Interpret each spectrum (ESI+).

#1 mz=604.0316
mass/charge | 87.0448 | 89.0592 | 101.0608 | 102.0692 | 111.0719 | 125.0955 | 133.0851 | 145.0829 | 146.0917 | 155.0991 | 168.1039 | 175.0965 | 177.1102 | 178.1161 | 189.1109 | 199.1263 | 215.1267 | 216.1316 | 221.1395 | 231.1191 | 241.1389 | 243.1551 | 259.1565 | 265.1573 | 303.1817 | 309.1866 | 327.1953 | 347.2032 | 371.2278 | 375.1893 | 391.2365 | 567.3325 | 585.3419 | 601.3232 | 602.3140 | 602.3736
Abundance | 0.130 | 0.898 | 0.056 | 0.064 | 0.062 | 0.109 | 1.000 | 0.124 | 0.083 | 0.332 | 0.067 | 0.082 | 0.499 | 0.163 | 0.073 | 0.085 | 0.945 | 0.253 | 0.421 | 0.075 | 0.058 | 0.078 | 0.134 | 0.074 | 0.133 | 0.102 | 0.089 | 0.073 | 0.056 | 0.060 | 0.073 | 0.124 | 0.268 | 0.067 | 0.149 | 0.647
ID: Fragments with one fitting formula: 146.0917 C5H12N3O2+, 89.0592 C4H9O2+. Commonly read as 89.0592 (polyethylene glycol unit), though other structures fit. It comes off at 222 s.

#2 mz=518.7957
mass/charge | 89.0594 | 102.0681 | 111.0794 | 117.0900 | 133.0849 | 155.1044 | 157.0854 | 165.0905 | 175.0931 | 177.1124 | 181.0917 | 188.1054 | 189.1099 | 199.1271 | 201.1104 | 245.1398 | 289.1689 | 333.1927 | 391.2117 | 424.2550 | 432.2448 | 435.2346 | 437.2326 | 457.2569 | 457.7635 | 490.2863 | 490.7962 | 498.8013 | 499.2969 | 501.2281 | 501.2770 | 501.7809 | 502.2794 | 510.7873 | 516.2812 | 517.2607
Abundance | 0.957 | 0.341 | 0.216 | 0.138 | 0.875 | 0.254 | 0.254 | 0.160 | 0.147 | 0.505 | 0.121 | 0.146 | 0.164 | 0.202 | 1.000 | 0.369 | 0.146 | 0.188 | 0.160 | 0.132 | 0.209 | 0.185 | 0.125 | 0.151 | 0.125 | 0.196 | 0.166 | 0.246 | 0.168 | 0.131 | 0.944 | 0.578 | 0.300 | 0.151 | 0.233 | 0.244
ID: Fragments with one fitting formula: 157.0854 C8H13O3+, 89.0594 C4H9O2+. Commonly read as 89.0594 (polyethylene glycol unit), though other structures fit. It comes off at 222 s.

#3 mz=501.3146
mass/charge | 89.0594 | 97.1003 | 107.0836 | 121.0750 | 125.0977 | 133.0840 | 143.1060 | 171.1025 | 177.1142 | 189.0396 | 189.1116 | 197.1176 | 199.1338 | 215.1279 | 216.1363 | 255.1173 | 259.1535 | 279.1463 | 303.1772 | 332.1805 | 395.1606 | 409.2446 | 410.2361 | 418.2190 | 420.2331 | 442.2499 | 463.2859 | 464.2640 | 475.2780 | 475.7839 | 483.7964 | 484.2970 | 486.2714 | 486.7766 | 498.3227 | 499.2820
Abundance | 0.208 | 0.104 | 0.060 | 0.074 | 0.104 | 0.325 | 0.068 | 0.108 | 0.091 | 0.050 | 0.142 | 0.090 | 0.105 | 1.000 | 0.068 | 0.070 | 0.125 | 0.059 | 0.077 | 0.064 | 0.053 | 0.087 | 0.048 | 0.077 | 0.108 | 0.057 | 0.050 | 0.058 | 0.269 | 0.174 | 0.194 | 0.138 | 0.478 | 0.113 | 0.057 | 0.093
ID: Fragments with one fitting formula: 143.1060 C8H15O2+, 89.0594 C4H9O2+. Commonly read as 89.0594 (polyethylene glycol unit), though other structures fit. It comes off at 232 s.

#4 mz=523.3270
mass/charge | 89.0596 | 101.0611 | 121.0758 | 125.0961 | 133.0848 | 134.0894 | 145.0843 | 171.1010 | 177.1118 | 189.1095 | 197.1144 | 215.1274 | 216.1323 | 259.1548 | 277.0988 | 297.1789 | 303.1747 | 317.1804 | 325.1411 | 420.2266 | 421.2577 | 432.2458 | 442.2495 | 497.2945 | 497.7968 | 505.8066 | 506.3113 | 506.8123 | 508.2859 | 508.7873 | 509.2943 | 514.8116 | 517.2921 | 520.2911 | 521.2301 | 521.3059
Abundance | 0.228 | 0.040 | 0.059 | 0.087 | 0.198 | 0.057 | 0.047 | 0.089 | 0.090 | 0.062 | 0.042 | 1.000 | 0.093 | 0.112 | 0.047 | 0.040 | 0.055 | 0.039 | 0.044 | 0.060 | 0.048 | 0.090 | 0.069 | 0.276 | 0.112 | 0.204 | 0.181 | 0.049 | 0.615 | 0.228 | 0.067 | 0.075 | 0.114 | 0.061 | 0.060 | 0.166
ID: Fragments with one fitting formula: 171.1010 C9H15O3+, 125.0961 C8H13O+, 121.0758 C7H9N2+, 89.0596 C4H9O2+. Commonly read as 89.0596 (polyethylene glycol unit), though other structures fit. It comes off at 234 s.

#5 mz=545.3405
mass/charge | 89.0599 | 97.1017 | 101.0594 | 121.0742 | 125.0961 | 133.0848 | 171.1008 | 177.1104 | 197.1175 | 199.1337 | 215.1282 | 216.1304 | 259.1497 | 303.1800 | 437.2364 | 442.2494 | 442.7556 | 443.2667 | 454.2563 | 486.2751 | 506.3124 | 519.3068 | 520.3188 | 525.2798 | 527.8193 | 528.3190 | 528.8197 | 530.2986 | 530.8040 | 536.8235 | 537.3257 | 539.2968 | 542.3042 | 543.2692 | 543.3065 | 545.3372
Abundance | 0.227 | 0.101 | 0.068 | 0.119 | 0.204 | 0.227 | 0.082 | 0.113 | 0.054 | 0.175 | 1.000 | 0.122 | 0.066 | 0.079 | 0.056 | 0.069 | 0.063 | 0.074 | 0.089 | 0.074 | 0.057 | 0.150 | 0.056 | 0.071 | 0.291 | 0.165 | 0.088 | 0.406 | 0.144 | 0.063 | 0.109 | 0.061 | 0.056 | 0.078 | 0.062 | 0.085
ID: Fragments with one fitting formula: 125.0961 C8H13O+, 101.0594 C5H9O2+, 89.0599 C4H9O2+. Commonly read as 89.0599 (polyethylene glycol unit), though other structures fit. It comes off at 235 s.

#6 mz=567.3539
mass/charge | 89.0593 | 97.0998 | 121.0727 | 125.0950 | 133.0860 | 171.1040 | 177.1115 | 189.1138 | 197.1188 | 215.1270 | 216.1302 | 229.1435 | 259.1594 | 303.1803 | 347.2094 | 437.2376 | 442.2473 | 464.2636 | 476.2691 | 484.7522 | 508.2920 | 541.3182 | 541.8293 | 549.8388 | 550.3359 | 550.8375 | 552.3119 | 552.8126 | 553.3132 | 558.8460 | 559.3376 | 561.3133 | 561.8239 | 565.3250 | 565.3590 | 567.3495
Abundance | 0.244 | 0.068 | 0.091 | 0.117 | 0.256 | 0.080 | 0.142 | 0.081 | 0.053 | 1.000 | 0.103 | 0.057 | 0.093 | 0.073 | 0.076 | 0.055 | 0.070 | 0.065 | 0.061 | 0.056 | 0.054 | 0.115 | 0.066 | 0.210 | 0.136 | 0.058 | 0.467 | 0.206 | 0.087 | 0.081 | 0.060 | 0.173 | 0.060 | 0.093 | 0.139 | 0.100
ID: Fragments with one fitting formula: 89.0593 C4H9O2+. Commonly read as 89.0593 (polyethylene glycol unit), though other structures fit. It comes off at 236 s.

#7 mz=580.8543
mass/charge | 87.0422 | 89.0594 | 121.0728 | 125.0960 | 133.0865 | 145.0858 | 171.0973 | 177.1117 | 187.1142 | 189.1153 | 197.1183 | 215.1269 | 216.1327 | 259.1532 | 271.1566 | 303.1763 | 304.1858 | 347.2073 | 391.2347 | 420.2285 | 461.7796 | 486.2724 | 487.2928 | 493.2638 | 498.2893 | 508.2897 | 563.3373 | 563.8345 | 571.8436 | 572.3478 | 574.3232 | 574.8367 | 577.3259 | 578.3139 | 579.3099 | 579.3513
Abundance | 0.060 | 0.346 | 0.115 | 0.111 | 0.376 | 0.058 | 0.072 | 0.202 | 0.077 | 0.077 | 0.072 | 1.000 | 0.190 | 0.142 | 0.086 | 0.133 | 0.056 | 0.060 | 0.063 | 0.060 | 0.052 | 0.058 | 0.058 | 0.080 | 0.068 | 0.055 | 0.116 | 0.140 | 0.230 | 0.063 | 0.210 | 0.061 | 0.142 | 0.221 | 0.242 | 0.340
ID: Fragments with one fitting formula: 145.0858 C7H13O3+, 125.0960 C8H13O+, 89.0594 C4H9O2+. Commonly read as 89.0594 (polyethylene glycol unit), though other structures fit. It comes off at 238 s.

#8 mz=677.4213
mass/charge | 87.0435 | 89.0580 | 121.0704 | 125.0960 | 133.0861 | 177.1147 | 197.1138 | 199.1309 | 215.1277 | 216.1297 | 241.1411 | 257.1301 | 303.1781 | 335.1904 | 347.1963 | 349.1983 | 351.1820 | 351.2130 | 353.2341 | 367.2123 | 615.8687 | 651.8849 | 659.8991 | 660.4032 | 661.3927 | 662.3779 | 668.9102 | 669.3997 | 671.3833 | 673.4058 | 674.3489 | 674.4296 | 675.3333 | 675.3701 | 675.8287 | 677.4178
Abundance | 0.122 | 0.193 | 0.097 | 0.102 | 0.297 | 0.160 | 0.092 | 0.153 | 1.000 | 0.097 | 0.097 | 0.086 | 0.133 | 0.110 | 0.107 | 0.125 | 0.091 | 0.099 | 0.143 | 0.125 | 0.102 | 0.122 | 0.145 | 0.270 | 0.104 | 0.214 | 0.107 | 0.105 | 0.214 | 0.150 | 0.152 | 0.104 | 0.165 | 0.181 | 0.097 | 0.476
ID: Fragments with one fitting formula: 125.0960 C8H13O+, 87.0435 C4H7O2+. It comes off at 243 s.

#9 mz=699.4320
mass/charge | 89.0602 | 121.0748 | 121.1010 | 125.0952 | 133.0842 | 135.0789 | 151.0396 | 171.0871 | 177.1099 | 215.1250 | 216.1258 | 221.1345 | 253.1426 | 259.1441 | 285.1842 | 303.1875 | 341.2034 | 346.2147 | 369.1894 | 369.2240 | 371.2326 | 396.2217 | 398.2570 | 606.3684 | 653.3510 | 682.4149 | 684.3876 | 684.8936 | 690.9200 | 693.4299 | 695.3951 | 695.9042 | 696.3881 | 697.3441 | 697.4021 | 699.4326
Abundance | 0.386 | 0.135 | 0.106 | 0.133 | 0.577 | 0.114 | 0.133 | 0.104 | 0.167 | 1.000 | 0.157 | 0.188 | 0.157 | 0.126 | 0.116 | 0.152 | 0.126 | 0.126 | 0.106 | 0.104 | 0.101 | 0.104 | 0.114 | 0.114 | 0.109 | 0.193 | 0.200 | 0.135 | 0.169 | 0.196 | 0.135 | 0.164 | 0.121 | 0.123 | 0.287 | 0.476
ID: Fragments with one fitting formula: 171.0871 C6H11N4O2+, 121.1010 C9H13+. It comes off at 244 s.

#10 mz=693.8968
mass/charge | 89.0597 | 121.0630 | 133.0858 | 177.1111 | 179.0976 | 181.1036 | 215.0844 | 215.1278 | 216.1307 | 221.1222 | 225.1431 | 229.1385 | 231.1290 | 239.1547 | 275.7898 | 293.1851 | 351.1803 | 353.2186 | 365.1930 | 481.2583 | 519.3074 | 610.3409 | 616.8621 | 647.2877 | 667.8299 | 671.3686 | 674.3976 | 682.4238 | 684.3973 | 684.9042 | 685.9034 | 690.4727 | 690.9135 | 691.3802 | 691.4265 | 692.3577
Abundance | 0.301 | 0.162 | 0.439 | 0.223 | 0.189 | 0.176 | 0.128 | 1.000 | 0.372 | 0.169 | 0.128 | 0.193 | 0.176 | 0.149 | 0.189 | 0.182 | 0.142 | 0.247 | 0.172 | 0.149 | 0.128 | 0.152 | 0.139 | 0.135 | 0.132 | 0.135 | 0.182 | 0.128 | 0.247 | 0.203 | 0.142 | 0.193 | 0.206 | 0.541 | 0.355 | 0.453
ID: Fragments with one fitting formula: 89.0597 C4H9O2+. Commonly read as 89.0597 (polyethylene glycol unit), though other structures fit. It comes off at 244 s.

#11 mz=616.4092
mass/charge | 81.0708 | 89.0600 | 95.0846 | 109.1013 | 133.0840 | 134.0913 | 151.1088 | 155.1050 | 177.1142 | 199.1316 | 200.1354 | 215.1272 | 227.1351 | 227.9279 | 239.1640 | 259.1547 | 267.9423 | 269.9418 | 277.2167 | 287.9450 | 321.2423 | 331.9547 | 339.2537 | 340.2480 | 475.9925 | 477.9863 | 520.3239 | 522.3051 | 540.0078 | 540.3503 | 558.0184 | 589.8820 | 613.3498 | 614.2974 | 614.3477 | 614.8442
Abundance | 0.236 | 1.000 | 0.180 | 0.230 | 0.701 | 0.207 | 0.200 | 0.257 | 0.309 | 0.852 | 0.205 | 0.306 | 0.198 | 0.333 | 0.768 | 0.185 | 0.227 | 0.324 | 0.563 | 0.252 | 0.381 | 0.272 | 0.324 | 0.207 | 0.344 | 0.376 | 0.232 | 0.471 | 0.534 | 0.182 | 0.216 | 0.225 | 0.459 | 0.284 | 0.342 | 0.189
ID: Fragments with one fitting formula: 109.1013 C8H13+, 89.0600 C4H9O2+. Commonly read as 89.0600 (polyethylene glycol unit), though other structures fit. It comes off at 263 s.

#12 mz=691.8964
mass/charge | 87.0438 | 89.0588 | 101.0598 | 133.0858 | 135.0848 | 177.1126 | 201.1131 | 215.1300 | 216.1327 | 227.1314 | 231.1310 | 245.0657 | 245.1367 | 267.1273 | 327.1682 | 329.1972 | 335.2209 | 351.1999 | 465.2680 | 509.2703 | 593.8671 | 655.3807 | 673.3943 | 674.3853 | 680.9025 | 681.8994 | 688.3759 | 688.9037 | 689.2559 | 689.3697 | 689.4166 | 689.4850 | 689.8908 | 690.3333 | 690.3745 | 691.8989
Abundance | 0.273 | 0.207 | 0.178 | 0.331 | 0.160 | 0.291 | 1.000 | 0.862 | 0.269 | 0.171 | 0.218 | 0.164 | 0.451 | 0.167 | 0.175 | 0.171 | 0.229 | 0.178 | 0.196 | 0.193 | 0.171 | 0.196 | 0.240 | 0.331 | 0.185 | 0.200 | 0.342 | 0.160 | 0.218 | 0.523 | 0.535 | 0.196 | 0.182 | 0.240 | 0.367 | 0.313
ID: Fragments with one fitting formula: 101.0598 C5H9O2+, 87.0438 C4H7O2+. It comes off at 270 s.

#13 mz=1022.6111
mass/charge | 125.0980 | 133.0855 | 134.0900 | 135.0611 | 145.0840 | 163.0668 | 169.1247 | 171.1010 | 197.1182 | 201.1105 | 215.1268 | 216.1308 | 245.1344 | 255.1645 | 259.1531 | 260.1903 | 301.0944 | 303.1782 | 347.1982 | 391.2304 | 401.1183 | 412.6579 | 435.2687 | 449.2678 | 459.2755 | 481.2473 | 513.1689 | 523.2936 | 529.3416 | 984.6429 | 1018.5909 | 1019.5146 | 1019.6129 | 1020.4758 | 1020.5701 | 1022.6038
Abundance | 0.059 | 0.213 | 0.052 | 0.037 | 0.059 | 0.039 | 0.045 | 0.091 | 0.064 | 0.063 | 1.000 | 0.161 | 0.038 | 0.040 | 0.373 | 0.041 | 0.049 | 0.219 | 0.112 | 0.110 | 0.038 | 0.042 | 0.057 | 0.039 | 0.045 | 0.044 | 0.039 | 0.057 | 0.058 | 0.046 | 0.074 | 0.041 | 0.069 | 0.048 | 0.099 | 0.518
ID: Fragments with one fitting formula: 171.1010 C9H15O3+. It comes off at 273 s.

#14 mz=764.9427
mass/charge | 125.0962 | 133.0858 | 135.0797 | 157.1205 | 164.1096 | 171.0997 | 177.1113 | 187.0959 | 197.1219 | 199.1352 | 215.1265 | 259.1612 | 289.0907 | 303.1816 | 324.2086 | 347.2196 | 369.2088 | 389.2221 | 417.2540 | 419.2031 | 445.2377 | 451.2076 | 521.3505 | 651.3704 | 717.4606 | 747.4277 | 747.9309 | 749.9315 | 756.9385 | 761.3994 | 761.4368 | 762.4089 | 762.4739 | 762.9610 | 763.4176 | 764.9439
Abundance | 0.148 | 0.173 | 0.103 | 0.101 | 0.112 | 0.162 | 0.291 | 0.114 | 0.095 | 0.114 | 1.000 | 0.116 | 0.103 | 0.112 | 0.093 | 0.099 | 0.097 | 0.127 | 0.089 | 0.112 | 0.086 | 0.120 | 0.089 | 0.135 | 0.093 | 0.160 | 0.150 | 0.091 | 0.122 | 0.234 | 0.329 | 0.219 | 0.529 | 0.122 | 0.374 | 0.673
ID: Fragments with one fitting formula: 125.0962 C8H13O+. It comes off at 280 s.

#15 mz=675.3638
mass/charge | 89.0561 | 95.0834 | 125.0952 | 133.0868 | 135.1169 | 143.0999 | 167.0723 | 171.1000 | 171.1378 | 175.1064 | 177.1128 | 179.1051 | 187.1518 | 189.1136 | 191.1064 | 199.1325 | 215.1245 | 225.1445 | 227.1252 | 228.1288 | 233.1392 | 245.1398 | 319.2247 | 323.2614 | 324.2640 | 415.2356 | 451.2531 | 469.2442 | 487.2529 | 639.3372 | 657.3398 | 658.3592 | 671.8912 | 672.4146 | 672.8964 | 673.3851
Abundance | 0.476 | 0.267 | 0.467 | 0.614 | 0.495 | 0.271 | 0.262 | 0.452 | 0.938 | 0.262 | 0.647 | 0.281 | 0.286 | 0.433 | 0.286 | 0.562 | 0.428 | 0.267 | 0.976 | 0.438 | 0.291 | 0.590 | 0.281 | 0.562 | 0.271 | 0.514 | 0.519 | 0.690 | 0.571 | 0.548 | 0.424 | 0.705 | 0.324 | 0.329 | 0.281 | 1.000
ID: Fragments with one fitting formula: 171.1378 C10H19O2+, 135.1169 C10H15+. It comes off at 293 s.
